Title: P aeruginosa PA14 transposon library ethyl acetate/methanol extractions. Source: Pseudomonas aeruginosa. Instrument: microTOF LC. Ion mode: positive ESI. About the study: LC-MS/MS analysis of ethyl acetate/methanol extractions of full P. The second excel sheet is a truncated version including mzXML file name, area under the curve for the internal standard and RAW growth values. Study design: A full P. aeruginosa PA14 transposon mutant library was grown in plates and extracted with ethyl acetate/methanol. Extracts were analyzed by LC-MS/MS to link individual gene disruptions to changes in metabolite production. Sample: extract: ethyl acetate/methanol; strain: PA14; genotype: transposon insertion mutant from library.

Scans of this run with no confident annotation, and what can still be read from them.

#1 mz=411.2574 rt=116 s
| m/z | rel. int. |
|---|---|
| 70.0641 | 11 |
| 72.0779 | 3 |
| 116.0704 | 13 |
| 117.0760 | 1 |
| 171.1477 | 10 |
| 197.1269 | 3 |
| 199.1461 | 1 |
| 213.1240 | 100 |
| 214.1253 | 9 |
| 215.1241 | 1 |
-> Likely CC(C)C(N)C(=O)NC(C(=O)N1CCCC1C(=O)N1CCCC1C(=O)O)C(C)C or a close isomer (C20H34N4O5, [M+H]+). Class: Polypeptides. (p = 0.76).
Chance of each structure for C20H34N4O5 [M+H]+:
CC(C)C(N)C(=O)NC(C(=O)N1CCCC1C(=O)N1CCCC1C(=O)O)C(C)C: 76%
none of these: 24%
Peak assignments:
213.1240 C10H17N2O3+ loss of C10H18N2O2
171.1477 C9H19N2O+
116.0704 C5H10NO2+
70.0641 C4H8N+

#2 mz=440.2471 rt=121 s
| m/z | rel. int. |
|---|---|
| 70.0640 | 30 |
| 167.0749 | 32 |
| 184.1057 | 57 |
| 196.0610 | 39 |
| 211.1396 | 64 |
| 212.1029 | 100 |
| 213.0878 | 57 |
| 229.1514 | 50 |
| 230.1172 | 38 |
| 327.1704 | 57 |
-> Likely formula C20H33N5O6 ([M+H]+, ion C20H34N5O6+). This scan alone may not settle the call. (p = 0.78).
Peak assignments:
327.1704 C19H23N2O3+ loss of CH11N3O3
230.1172 C14H16NO2+
213.0878 C9H13N2O4+
212.1029 C9H14N3O3+
211.1396 C6H19N4O4+
70.0640 C4H8N+

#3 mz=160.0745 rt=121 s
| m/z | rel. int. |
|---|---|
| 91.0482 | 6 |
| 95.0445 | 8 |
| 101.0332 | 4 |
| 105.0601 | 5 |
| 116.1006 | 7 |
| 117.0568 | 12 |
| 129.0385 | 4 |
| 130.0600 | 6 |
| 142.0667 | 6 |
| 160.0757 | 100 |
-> Best ion formula, uncertain: C10H10NO+. This scan alone may not settle the call.

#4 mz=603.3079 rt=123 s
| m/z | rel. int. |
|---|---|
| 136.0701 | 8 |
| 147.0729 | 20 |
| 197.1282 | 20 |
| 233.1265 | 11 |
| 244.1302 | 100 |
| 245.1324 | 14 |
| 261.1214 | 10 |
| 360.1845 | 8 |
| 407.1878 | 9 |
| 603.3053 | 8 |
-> Likely CC(C)C(N)C(=O)N1CCCC1C(=O)NC(Cc1ccc(O)cc1)C(=O)N1CCCC1C(=O)NC(CCC(N)=O)C(=O)O or a close isomer (C29H42N6O8, [M+H]+). Class: Polypeptides. (p = 0.76).
Chance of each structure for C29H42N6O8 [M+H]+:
CC(C)C(N)C(=O)N1CCCC1C(=O)NC(Cc1ccc(O)cc1)C(=O)N1CCCC1C(=O)NC(CCC(N)=O)C(=O)O: 76%
none of these: 24%
Peak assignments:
244.1302 C10H18N3O4+
197.1282 C10H17N2O2+

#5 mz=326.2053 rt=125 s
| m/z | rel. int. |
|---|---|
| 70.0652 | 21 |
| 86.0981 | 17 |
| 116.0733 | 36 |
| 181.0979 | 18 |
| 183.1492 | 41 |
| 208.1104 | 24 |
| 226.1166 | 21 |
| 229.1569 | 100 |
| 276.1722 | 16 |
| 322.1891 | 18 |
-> Best ion formula, uncertain: C16H28N3O4+. (p = 0.55).
Chance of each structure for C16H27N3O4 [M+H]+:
Pro-Leu-Pro, CC(C)CC(NC(=O)C1CCCN1)C(=O)N1CCCC1C(=O)O: 15%
Pro-Ile-Pro, CCC(C)C(NC(=O)C1CCCN1)C(=O)N1CCCC1C(=O)O: 11%
Ile-Pro-Pro, CCC(C)C(N)C(=O)N1CCCC1C(=O)N1CCCC1C(=O)O: 4%
Pro-Pro-Ile, CCC(C)C(NC(=O)C1CCCN1C(=O)C1CCCN1)C(=O)O: 4%
none of these: 66%
Peak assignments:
276.1722 C15H22N3O2+ loss of CH6O2
226.1166 C10H16N3O3+ loss of C6H12O
183.1492 C10H19N2O+ loss of C6H9NO3
181.0979 C9H13N2O2+ loss of C7H15NO2
86.0981 C5H12N+
70.0652 C4H8N+

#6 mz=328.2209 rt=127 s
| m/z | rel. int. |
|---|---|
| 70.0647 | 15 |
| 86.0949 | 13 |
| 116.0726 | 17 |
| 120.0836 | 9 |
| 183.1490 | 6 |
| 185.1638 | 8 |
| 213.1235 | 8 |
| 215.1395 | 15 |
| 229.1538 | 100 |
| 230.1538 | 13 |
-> Likely formula C16H29N3O4 ([M+H]+, ion C16H30N3O4+). (p = 0.95).
Chance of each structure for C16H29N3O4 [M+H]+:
Diprotin B, CC(C)CC(NC(=O)C1CCCN1C(=O)C(N)C(C)C)C(=O)O: 14%
CCC(C)C(NC(=O)C1CCCN1C(=O)C(N)C(C)C)C(=O)O: 10%
none of these: 76%
Peak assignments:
230.1538 C15H20NO+ loss of CH10N2O3
229.1538 C11H21N2O3+ loss of C5H9NO
215.1395 C10H19N2O3+ loss of C6H11NO
213.1235 C10H17N2O3+ loss of C6H13NO
185.1638 C10H21N2O+ loss of C6H9NO3
183.1490 C10H19N2O+ loss of C6H11NO3
86.0949 C5H12N+
70.0647 C4H8N+

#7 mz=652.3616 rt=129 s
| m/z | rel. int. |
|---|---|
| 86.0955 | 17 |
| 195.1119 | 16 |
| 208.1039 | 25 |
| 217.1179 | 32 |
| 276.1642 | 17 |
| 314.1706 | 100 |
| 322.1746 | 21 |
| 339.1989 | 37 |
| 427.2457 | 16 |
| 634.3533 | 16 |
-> Likely formula C30H49N7O9 ([M+H]+, ion C30H50N7O9+). Class: Polypeptides. This scan alone may not settle the call. (p = 0.84).
Chance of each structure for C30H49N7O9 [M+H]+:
CC(C)CC(NC(=O)C1CCCN1C(=O)C(N)CCC(N)=O)C(=O)N1CCCC1C(=O)N1CCCC1C(=O)NC(C(=O)O)C(C)O (in silico): 11%
none of these: 89%
Peak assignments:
634.3533 C30H48N7O8+ loss of H2O
276.1642 C10H22N5O4+
208.1039 C5H14N5O4+
195.1119 C10H15N2O2+
86.0955 C5H12N+

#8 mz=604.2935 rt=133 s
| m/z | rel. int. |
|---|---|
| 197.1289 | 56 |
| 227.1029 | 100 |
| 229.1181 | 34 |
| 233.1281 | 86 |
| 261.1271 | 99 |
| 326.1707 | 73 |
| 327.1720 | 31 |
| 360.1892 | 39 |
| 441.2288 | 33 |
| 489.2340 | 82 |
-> Likely beta-casochemotide-1, CC(C)C(NC(=O)C1CCCN1C(=O)C(N)Cc1ccc(O)cc1)C(=O)NC(CCC(=O)O)C(=O)N1CCCC1C(=O)O or a close isomer (C29H41N5O9, [M+H]+). Class: Polypeptides. (p = 0.73).
Chance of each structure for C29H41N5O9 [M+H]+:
beta-casochemotide-1, CC(C)C(NC(=O)C1CCCN1C(=O)C(N)Cc1ccc(O)cc1)C(=O)NC(CCC(=O)O)C(=O)N1CCCC1C(=O)O: 73%
none of these: 27%
Peak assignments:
489.2340 C24H33N4O7+ loss of C5H9NO2
261.1271 C19H17O+
233.1281 C13H17N2O2+
229.1181 C10H17N2O4+
227.1029 C10H15N2O4+
197.1289 C10H17N2O2+

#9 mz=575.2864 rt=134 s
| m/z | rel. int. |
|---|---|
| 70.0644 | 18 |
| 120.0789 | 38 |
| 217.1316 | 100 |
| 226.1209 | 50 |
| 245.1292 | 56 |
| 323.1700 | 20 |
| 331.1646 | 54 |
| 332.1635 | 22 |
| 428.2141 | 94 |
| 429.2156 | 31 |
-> [M+H]+ of C27H38N6O8; a weak lead is NC(=O)CCC(NC(=O)C1CCCN1C(=O)C1CCCN1C(=O)C(N)Cc1ccccc1)C(=O)NC(CO)C(=O)O or something close to it. This scan alone may not settle the call. (p = 0.55).
Chance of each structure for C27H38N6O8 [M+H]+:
NC(=O)CCC(NC(=O)C1CCCN1C(=O)C1CCCN1C(=O)C(N)Cc1ccccc1)C(=O)NC(CO)C(=O)O: 55%
none of these: 45%
Peak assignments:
245.1292 C14H17N2O2+
120.0789 C8H10N+
70.0644 C4H8N+

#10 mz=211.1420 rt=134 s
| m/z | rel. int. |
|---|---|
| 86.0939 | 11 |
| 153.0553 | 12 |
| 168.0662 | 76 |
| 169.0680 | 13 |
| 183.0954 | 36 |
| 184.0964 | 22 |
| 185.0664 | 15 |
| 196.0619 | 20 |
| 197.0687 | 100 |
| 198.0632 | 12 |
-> Best ion formula, uncertain: C6H19N4O4+. May be an in-source fragment. Some main peaks are unassigned, so the spectrum may be mixed.

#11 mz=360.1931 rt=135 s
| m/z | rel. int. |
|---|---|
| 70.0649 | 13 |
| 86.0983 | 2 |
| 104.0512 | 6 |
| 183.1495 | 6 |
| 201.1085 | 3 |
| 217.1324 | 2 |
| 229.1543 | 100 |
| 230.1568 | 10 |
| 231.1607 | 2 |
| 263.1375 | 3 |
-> Likely formula C16H29N3O4S ([M+H]+, ion C16H30N3O4S+). (p = 0.91).
Chance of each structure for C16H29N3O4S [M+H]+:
Met-Pro-Ile, CCC(C)C(NC(=O)C1CCCN1C(=O)C(N)CCSC)C(=O)O: 26%
Met-Pro-Leu, CSCCC(N)C(=O)N1CCCC1C(=O)NC(CC(C)C)C(=O)O: 21%
none of these: 53%
Peak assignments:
229.1543 C11H21N2O3+ loss of C5H9NOS
183.1495 C10H19N2O+ loss of C6H11NO3S
70.0649 C4H8N+

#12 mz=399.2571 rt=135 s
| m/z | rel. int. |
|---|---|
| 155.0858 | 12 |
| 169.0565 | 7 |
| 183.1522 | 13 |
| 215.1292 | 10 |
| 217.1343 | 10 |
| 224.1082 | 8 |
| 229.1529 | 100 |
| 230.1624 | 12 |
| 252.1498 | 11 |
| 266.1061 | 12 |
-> Best ion formula, uncertain: C19H35N4O5+. (p = 0.58).
Chance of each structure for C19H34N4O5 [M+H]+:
CCC(C)C(NC(=O)C1CCCN1C(=O)C(NC(=O)C(C)N)C(C)C)C(=O)O: 20%
none of these: 80%
Peak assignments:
252.1498 C16H18N3+ loss of C3H17NO5
229.1529 C11H21N2O3+ loss of C8H14N2O2
217.1343 C13H17N2O+ loss of C6H18N2O4
155.0858 C12H11+

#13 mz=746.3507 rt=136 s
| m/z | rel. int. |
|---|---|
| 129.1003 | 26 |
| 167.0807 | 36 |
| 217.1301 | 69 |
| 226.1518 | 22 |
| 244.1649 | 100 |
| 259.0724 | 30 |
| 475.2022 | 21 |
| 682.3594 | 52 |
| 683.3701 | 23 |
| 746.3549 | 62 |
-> Likely formula C35H51N7O9S ([M+H]+, ion C35H52N7O9S+). This scan alone may not settle the call. (p = 0.72).
Chance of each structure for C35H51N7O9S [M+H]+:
CS(=O)CCC(NC(=O)C1CCC(=O)N1)C(=O)N1CCCC1C(=O)NC(Cc1ccccc1)C(=O)N1CCCC1C(=O)NC(CCCCN)C(=O)O (in silico): 16%
none of these: 84%
Peak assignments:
746.3549 C35H52N7O9S+ (precursor)
683.3701 C35H51N6O8+ loss of HNOS
244.1649 C11H22N3O3+
226.1518 C6H20N5O4+
217.1301 C8H17N4O3+
167.0807 C8H11N2O2+

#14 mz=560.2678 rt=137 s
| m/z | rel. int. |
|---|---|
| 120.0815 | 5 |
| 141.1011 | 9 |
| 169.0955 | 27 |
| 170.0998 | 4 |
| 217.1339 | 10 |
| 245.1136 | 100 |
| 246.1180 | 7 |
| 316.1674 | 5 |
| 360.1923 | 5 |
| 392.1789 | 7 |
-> Likely CC(N)C(=O)N1CCCC1C(=O)NC(Cc1ccccc1)C(=O)N1CCCC1C(=O)NC(CCC(=O)O)C(=O)O or a close isomer (C27H37N5O8, [M+H]+). Class: Polypeptides. (p = 0.77).
Chance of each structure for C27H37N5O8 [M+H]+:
CC(N)C(=O)N1CCCC1C(=O)NC(Cc1ccccc1)C(=O)N1CCCC1C(=O)NC(CCC(=O)O)C(=O)O: 77%
none of these: 23%
Peak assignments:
245.1136 C10H17N2O5+
217.1339 C13H17N2O+
141.1011 C7H13N2O+
120.0815 C8H10N+

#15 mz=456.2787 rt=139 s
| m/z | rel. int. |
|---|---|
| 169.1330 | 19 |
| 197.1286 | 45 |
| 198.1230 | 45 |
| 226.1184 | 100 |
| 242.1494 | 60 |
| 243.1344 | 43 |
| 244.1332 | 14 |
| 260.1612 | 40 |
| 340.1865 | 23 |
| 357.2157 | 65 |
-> Likely formula C21H37N5O6 ([M+H]+, ion C21H38N5O6+). This scan alone may not settle the call. (p = 0.79).
Chance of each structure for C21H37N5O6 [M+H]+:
CC(C)CC(NC(=O)C(CCC(N)=O)NC(=O)C1CCCN1C(=O)C(N)C(C)C)C(=O)O (in silico): 11%
CCC(C)C(NC(=O)C(CCC(N)=O)NC(=O)C1CCCN1C(=O)C(N)C(C)C)C(=O)O (in silico): 4%
none of these: 85%
Peak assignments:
340.1865 C16H26N3O5+ loss of C5H12N2O
260.1612 C11H22N3O4+ loss of C10H16N2O2
244.1332 C15H18NO2+
243.1344 C11H19N2O4+
242.1494 C11H20N3O3+
226.1184 C10H16N3O3+
198.1230 C9H16N3O2+
197.1286 C10H17N2O2+
169.1330 C9H17N2O+

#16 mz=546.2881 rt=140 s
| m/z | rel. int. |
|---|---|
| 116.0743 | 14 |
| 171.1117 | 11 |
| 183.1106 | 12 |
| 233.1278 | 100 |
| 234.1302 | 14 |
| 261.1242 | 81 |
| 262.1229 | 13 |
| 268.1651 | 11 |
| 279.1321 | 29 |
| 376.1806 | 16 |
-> [M+H]+ of C27H39N5O7; a weak lead is CC(N)C(=O)NC(C(=O)N1CCCC1C(=O)NC(Cc1ccc(O)cc1)C(=O)N1CCCC1C(=O)O)C(C)C or something close to it. Class: Polypeptides. (p = 0.60).
Chance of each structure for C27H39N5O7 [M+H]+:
CC(N)C(=O)NC(C(=O)N1CCCC1C(=O)NC(Cc1ccc(O)cc1)C(=O)N1CCCC1C(=O)O)C(C)C: 60%
none of these: 40%
Peak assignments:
376.1806 C14H26N5O7+ loss of C13H14
268.1651 C13H22N3O3+
262.1229 C18H16NO+
261.1242 C14H17N2O3+
233.1278 C13H17N2O2+
171.1117 C8H15N2O2+

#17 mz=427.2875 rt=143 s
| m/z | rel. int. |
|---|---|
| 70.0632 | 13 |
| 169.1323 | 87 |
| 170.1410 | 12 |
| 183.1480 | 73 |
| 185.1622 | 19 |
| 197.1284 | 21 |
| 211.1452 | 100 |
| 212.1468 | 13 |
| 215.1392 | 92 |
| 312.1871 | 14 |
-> Likely formula C21H38N4O5 ([M+H]+, ion C21H39N4O5+). Class: Polypeptides. (p = 0.89).
Chance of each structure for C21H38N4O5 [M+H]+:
CC(C)CC(NC(=O)C(N)C(C)C)C(=O)N1CCCC1C(=O)NC(C(=O)O)C(C)C: 23%
CCC(C)C(NC(=O)C(N)C(C)C)C(=O)N1CCCC1C(=O)NC(C(=O)O)C(C)C (in silico): 9%
none of these: 68%
Peak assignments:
215.1392 C10H19N2O3+
211.1452 C11H19N2O2+
197.1284 C10H17N2O2+
183.1480 C10H19N2O+
169.1323 C9H17N2O+

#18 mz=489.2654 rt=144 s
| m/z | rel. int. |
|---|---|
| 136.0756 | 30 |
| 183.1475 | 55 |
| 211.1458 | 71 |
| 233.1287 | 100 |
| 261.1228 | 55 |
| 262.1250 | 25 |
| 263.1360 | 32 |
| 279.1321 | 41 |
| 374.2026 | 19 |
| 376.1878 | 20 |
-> [M+H]+ of C25H36N4O6; a weak lead is CC(C)CC(N)C(=O)N1CCCC1C(=O)NC(Cc1ccc(O)cc1)C(=O)N1CCCC1C(=O)O or something close to it. Class: Polypeptides. (p = 0.52).
Chance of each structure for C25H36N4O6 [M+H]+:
CC(C)CC(N)C(=O)N1CCCC1C(=O)NC(Cc1ccc(O)cc1)C(=O)N1CCCC1C(=O)O: 34%
CCC(C)C(N)C(=O)N1CCCC1C(=O)NC(Cc1ccc(O)cc1)C(=O)N1CCCC1C(=O)O (in silico): 6%
none of these: 60%
Peak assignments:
261.1228 C14H17N2O3+
233.1287 C13H17N2O2+
183.1475 C10H19N2O+
136.0756 C8H10NO+

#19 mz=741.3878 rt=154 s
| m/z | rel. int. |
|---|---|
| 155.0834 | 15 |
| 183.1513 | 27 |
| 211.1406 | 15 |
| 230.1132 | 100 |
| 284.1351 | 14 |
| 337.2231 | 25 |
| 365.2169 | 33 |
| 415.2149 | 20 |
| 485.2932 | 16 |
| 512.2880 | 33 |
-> Best ion formula, uncertain: C36H53N8O9+. This scan alone may not settle the call. (p = 0.62).
Chance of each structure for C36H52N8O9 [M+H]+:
CCC(C)C(NC(=O)C1CCCN1C(=O)CNC(=O)C1CCCN1C(=O)C(N)Cc1ccccc1)C(=O)N1CCCC1C(=O)NC(CC(N)=O)C(=O)O: 34%
none of these: 66%
Peak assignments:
183.1513 C10H19N2O+
155.0834 C7H11N2O2+

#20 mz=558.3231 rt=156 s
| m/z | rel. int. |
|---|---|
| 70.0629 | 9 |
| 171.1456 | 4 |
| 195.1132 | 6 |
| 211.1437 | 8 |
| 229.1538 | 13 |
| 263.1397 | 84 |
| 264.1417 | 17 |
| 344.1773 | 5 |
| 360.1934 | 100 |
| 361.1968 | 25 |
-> Likely CC(C)C(N)C(=O)NC(C(=O)N1CCCC1C(=O)N1CCCC1C(=O)NC(Cc1ccccc1)C(=O)O)C(C)C or a close isomer (C29H43N5O6, [M+H]+). Class: Polypeptides. (p = 0.76).
Chance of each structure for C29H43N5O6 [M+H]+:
CC(C)C(N)C(=O)NC(C(=O)N1CCCC1C(=O)N1CCCC1C(=O)NC(Cc1ccccc1)C(=O)O)C(C)C: 76%
none of these: 24%
Peak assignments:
360.1934 C19H26N3O4+ loss of C10H18N2O2
263.1397 C14H19N2O3+
229.1538 C11H21N2O3+
211.1437 C11H19N2O2+
195.1132 C10H15N2O2+

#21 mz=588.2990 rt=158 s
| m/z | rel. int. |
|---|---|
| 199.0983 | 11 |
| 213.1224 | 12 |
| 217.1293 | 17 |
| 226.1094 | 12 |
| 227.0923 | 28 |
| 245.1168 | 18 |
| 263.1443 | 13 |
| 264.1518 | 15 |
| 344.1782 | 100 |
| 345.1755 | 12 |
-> Likely formula C29H41N5O8 ([M+H]+, ion C29H42N5O8+). This scan alone may not settle the call. (p = 0.74).
Peak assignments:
345.1755 C14H25N4O6+
264.1518 C17H18N3+
263.1443 C19H19O+
245.1168 C15H17O3+
217.1293 C8H17N4O3+
213.1224 C10H17N2O3+

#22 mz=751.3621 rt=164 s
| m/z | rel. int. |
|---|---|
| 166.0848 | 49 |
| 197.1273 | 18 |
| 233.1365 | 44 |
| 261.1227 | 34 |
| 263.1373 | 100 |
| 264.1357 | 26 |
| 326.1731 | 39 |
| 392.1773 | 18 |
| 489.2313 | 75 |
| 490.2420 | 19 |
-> Best ion formula, uncertain: C38H51N6O10+. This scan alone may not settle the call. (p = 0.54).
Chance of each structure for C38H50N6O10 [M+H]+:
CC(C)C(NC(=O)C1CCCN1C(=O)C(N)Cc1ccc(O)cc1)C(=O)NC(CCC(=O)O)C(=O)N1CCCC1C(=O)NC(Cc1ccccc1)C(=O)O: 35%
none of these: 65%
Peak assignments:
261.1227 C14H17N2O3+
197.1273 C10H17N2O2+

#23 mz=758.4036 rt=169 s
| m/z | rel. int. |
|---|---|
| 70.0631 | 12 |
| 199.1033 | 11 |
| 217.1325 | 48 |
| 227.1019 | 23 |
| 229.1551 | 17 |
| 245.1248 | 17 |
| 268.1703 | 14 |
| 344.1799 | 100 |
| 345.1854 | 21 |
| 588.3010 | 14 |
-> Likely formula C37H55N7O10 ([M+H]+, ion C37H56N7O10+). This scan alone may not settle the call. (p = 0.75).
Chance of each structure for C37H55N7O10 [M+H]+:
CC(NC(=O)C(N)C(C)C)C(=O)N1CCCC1C(=O)NC(Cc1ccccc1)C(=O)N1CCCC1C(=O)NC(CCC(=O)O)C(=O)NC(C(=O)O)C(C)C (in silico): 16%
none of these: 84%
Peak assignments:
245.1248 C9H17N4O4+
229.1551 C11H21N2O3+
217.1325 C13H17N2O+
199.1033 C4H15N4O5+

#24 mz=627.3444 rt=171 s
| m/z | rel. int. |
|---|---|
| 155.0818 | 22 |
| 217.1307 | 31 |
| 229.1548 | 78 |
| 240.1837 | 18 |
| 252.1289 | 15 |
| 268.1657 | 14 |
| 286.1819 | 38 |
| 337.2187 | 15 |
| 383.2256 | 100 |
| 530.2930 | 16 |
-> Best ion formula, uncertain: C32H47N6O7+. (p = 0.56).
Chance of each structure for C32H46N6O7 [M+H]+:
Isoleucine, L-prolyl-phenylalanyl-prolylglycyl-prolyl-, CCC(C)C(NC(=O)C1CCCN1C(=O)CNC(=O)C1CCCN1C(=O)C(Cc1ccccc1)NC(=O)C1CCCN1)C(=O)O: 39%
none of these: 61%
Peak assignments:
530.2930 C27H40N5O6+ loss of C5H7NO
286.1819 C18H24NO2+
268.1657 C13H22N3O3+
252.1289 C7H18N5O5+
240.1837 C11H22N5O+
229.1548 C11H21N2O3+
217.1307 C8H17N4O3+
155.0818 C7H11N2O2+

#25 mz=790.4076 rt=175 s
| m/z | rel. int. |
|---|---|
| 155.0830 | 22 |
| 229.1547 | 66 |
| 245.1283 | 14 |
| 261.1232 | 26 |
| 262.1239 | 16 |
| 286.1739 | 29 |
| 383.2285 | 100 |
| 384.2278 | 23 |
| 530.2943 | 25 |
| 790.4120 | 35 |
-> [M+H]+ of C41H55N7O9; a weak lead is CCC(C)C(NC(=O)C1CCCN1C(=O)CNC(=O)C1CCCN1C(=O)C(Cc1ccccc1)NC(=O)C1CCCN1C(=O)C(N)Cc1ccc(O)cc1)C(=O)O or something close to it. (p = 0.66).
Chance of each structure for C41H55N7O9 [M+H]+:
CCC(C)C(NC(=O)C1CCCN1C(=O)CNC(=O)C1CCCN1C(=O)C(Cc1ccccc1)NC(=O)C1CCCN1C(=O)C(N)Cc1ccc(O)cc1)C(=O)O: 66%
CC(C)CC(NC(=O)C1CCCN1C(=O)CNC(=O)C1CCCN1C(=O)C(Cc1ccccc1)NC(=O)C1CCCN1C(=O)C(N)Cc1ccc(O)cc1)C(=O)O (in silico): 3%
none of these: 31%
Peak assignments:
790.4120 C41H56N7O9+ (precursor)
261.1232 C14H17N2O3+
245.1283 C14H17N2O2+
229.1547 C11H21N2O3+
155.0830 C7H11N2O2+

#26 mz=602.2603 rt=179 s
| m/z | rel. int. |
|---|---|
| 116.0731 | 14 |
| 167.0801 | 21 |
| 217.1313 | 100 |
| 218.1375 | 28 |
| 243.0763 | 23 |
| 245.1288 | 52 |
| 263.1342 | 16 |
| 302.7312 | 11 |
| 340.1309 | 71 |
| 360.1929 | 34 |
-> Best ion formula, uncertain: C29H40N5O7S+. This scan alone may not settle the call. (p = 0.69).
Chance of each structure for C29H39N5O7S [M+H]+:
CSCCC(NC(=O)C1CCC(=O)N1)C(=O)N1CCCC1C(=O)NC(Cc1ccccc1)C(=O)N1CCCC1C(=O)O (in silico): 14%
none of these: 86%
Peak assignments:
245.1288 C14H17N2O2+

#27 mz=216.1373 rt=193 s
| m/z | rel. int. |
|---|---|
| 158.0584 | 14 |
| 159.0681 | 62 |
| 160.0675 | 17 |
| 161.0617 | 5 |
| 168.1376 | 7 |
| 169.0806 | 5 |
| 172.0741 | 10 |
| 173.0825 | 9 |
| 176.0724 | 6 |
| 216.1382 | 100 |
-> [M+H]+ of C14H17NO; best candidate, uncertain: Pseudane V, CCCCCc1cc(=O)c2ccccc2[nH]1. Class: Quinolines and derivatives. (p = 0.53).
Chance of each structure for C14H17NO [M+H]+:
Pseudane V, CCCCCc1cc(=O)c2ccccc2[nH]1: 53%
2-isopentylquinoline-4-one, CC(C)CCc1cc(=O)c2ccccc2[nH]1: 10%
none of these: 37%
Peak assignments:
216.1382 C14H18NO+ (precursor)
172.0741 C11H10NO+ loss of C3H8
158.0584 C10H8NO+ loss of C4H10

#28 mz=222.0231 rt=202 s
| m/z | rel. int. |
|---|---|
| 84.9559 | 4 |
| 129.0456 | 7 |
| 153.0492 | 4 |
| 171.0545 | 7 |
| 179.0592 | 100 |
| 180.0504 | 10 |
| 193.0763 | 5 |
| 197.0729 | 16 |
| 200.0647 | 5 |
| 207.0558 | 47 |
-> Reads as calcium adduct ion (CaC9H12NOS+). (p = 0.74)

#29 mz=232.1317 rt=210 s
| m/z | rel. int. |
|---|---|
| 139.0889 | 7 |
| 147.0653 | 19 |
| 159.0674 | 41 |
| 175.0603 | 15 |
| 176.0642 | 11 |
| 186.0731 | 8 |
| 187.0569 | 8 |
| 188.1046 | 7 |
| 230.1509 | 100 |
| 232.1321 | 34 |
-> Best ion formula, uncertain: C14H18NO2+. This scan alone may not settle the call. Some main peaks are unassigned, so the spectrum may be mixed.

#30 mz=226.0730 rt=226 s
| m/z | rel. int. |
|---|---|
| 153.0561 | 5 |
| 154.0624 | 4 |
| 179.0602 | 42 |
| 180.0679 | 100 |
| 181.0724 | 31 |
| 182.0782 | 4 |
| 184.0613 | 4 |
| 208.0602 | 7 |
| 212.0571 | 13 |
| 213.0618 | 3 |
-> Reads as calcium adduct ion (CaC6H18O6+). This scan alone may not settle the call. (p = 0.73)

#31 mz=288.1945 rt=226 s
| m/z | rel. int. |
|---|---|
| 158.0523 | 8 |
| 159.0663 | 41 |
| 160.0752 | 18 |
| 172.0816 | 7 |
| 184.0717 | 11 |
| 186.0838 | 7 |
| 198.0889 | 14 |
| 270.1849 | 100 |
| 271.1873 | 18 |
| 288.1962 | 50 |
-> Best ion formula, uncertain: C18H26NO2+. Class: Quinolines and derivatives. This scan alone may not settle the call. (p = 0.85).
Peak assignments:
288.1962 C18H26NO2+ (precursor)
270.1849 C18H24NO+ loss of H2O
160.0752 C10H10NO+ loss of C8H16O

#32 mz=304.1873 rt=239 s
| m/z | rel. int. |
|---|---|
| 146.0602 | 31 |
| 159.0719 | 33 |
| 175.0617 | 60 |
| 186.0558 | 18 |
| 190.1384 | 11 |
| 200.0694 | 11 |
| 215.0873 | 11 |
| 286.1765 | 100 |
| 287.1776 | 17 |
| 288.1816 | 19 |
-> The ion is C18H26NO3+.

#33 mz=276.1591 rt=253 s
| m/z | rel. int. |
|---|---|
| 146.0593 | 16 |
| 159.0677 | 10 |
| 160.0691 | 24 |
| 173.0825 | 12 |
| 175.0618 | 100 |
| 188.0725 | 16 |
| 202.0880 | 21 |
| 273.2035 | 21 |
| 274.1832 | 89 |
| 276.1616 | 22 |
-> Likely formula C16H21NO3 ([M+H]+, ion C16H22NO3+). Class: Quinolines and derivatives. This scan alone may not settle the call. (p = 0.83).
Chance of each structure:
2-heptyl-1,3-dihydroxyquinolin-4-one, CCCCCCCc1c(O)c(=O)c2ccccc2n1O as [M+H]+: 13%
1-hydroxy-2-(7-hydroxyheptyl)quinolin-1-ium-4-ol, OCCCCCCCc1cc(O)c2ccccc2[n+]1O as [M+H]+: 10%
3-hydroxy-2-(7-hydroxyheptyl)-1H-quinolin-4-one, OCCCCCCCc1nc2ccccc2c(O)c1O as [M+H]+ (in silico): 9%
none of these: 68%
Peak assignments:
276.1616 C16H22NO3+ (precursor)
202.0880 C12H12NO2+ loss of C4H10O
188.0725 C11H10NO2+ loss of C5H12O
146.0593 C9H8NO+ loss of C7H14O2

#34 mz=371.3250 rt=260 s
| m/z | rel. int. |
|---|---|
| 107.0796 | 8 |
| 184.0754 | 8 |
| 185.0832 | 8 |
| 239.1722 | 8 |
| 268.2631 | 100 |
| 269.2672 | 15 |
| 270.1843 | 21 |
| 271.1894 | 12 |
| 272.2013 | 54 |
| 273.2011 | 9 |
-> Best ion formula, uncertain: C21H43N2O3+. Some main peaks are unassigned, so the spectrum may be mixed.
